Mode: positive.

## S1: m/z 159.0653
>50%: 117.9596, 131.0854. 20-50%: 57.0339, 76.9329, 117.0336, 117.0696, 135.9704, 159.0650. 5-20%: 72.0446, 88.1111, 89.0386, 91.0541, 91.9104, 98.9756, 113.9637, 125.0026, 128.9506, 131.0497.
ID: Best ion formula, uncertain: C7H11O4+. This scan alone may not settle the call. Eluted at 187 s.

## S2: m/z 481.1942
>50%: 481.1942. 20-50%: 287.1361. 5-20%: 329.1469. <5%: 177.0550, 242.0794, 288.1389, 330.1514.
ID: Candidate ion formulas, none certain: C24H30N2NaO7+ (score 0.49, explains 95%). Eluted at 190 s.

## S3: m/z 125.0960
>50%: 84.9597, 125.0962 [C8H13O+ (precursor)]. 20-50%: 55.0547 [C4H7+], 81.0700 [C6H9+], 97.1011 [C7H13+]. 5-20%: 55.0183 [C3H3O+], 56.9652, 67.0545 [C5H7+], 69.0701 [C5H9+], 71.9522, 79.0544 [C6H7+], 83.0492 [C5H7O+], 102.9702, 107.0854 [C8H11+], 120.9807. <5%: 65.0389, 69.0338 [C4H5O+], 83.0856 [C6H11+], 91.0543, 97.0284, 111.0440.
ID: Composition C8H13O+; not identified further. Eluted at 195 s.

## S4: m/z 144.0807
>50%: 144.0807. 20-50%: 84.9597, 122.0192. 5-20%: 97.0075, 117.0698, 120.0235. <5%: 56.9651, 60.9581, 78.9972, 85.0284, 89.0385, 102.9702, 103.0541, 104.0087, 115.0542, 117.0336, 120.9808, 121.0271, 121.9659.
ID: Composition C10H10N+; not identified further. Another ion of the same compound would help confirm this. Eluted at 197 s.

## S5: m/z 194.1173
>50%: 135.0439 [C8H7O2+], 194.1174 [C11H16NO2+ (precursor)]. 20-50%: 71.9521, 177.0546. 5-20%: 58.0655 [C3H8N+], 105.0697 [C8H9+], 111.9683, 130.9890, 133.0646 [C9H9O+], 145.0284, 161.0596. <5%: 107.0490 [C7H7O+], 112.9781, 117.0334, 129.9785, 133.1008, 149.0602, 163.0386.
ID: Ion C11H16NO2+, likely [M]+ of C11H16NO2; structure open. Eluted at 198 s.
Structure candidates for C11H16NO2 [M]+, most likely first: (4-carboxyphenyl)methyl-trimethylazanium, C[N+](C)(C)Cc1ccc(C(=O)O)cc1 (0.48); (3-carboxyphenyl)methyl-trimethylazanium, C[N+](C)(C)Cc1cccc(C(=O)O)c1 (0.03); not listed (0.49)

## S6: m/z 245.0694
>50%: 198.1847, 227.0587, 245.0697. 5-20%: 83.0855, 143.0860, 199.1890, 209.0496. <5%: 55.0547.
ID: Precursor loses H2O to 227.0587, 2 H2O to 209.0496. Small ions: 83.0855 C6H11+, 55.0547 C4H7+. Eluted at 196 s.

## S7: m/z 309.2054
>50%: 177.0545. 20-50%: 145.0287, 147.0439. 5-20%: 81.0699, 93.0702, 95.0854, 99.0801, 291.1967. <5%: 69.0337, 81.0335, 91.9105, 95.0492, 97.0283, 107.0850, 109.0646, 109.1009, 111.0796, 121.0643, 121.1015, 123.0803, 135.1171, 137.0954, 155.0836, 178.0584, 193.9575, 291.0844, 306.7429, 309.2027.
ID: Best ion formula, uncertain: C18H29O4+. Another ion of the same compound would help confirm this. Some main peaks are unassigned, so the spectrum may be mixed. Eluted at 185 s.

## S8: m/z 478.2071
>50%: 207.0650 [C11H11O4+], 209.0807 [C11H13O4+]. 20-50%: 149.0597 [C9H9O2+], 177.0544 [C10H9O3+], 181.0858 [C10H13O3+], 192.0781 [C11H12O3+•], 210.0886 [C11H14O4+•]. 5-20%: 91.0540 [C7H7+], 93.0335 [C6H5O+], 119.0490 [C8H7O+], 121.0645 [C8H9O+], 125.0594 [C7H9O2+], 151.0754 [C9H11O2+], 153.0912 [C9H13O2+], 167.0704 [C9H11O3+], 179.0700 [C10H11O3+], 182.0935 [C10H14O3+•], 191.0703 [C11H11O3+]. <5%: 106.0409, 147.0441, 163.0749, 180.0770, 193.0831, 317.0644.
ID: Best ion formula, uncertain: C24H32NO9+. Eluted at 185 s.

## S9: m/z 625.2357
>50%: 463.1834 [C24H28N2NaO6+]. 20-50%: 625.2370 [C30H38N2NaO11+ (precursor)]. 5-20%: 151.0387 [C8H7O3+], 464.1868.
ID: Best ion formula, uncertain: C30H38N2NaO11+. Another ion of the same compound would help confirm this. Eluted at 192 s.

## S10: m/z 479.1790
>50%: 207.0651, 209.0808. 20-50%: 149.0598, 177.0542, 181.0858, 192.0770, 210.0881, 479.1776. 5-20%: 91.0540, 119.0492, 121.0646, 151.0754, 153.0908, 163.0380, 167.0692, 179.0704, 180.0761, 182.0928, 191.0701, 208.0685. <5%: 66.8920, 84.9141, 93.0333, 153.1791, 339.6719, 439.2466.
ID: Small ions: 151.0754 C9H11O2+, 121.0646 C8H9O+, 91.0540 C7H7+. Eluted at 188 s.

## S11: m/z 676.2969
>50%: 177.0544 [C10H9O3+], 209.0806 [C11H13O4+]. 20-50%: 149.0598 [C9H9O2+], 181.0854 [C10H13O3+]. 5-20%: 93.0336 [C6H5O+], 121.0650 [C8H9O+], 145.0290 [C9H5O2+], 153.0907 [C9H13O2+], 163.0760 [C10H11O2+], 195.2090, 240.8140, 387.1429 [C21H23O7+], 437.7406, 578.5085, 639.1845, 655.2348.
ID: Ion C34H46NO13+, likely [M+NH4]+ of C34H42O13; structure open. Eluted at 185 s.

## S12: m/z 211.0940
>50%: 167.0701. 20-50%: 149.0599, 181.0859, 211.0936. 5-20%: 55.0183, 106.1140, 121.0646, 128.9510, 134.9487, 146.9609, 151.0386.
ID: Best ion formula, uncertain: C9H16NaO4+. This scan alone may not settle the call. Eluted at 196 s.

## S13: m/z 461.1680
>50%: 461.1676 [C24H26N2NaO6+ (precursor)]. 20-50%: 443.1563 [C24H24N2NaO5+]. <5%: 144.0664 [C6H10NO3+], 151.0392 [C8H7O3+], 300.7895, 311.1334, 444.1585.
ID: Ion C24H26N2NaO6+, likely [M+Na]+ of C24H26N2O6; structure open. Another ion of the same compound would help confirm this. Eluted at 185 s.

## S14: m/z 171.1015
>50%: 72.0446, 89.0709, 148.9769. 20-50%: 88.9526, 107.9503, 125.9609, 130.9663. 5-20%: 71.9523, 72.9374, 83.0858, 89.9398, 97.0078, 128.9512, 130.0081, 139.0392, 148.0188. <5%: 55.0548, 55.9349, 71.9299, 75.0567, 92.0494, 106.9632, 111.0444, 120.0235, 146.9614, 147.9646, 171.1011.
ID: Composition C9H15O3+; not identified further. Some main peaks are unassigned, so the spectrum may be mixed. Eluted at 196 s.

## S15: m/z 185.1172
>50%: 84.9597, 121.1011 [C9H13+]. 20-50%: 93.0698 [C7H9+], 101.0596 [C5H9O2+], 111.0438 [C6H7O2+], 145.0284. 5-20%: 55.0547 [C4H7+], 79.0545 [C6H7+], 81.0701 [C6H9+], 83.0491 [C5H7O+], 102.9699, 117.0333, 125.0595 [C7H9O2+], 129.0543 [C6H9O3+], 139.1116 [C9H15O+], 149.0959 [C10H13O+], 158.0599, 167.1067 [C10H15O2+], 185.1166 [C10H17O3+ (precursor)]. <5%: 67.0544, 95.0854, 105.9876, 125.9859, 129.0698, 143.9966, 147.0654, 149.1191, 162.0073.
ID: Ion C10H17O3+, likely [M+H]+ of C10H16O3; structure open. Eluted at 189 s.

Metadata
Source given for the study: C57BL/6N
MS platform: Q Exactive
Preparation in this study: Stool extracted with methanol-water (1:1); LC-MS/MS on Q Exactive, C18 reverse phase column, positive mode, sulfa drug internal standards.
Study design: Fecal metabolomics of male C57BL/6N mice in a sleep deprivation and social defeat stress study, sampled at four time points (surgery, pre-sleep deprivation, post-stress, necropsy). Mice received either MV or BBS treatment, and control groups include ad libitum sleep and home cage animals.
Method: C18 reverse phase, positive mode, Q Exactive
Latitude and longitude as deposited: 42.06 N, 87.67 W
Time: surgery
Extract: methanol-water (1:1)
Material: rodent bedding
Dataset: ONR Primary - Stool
Keywords: sleep, GNPS, ONR, Stool, Metabolomics
Repository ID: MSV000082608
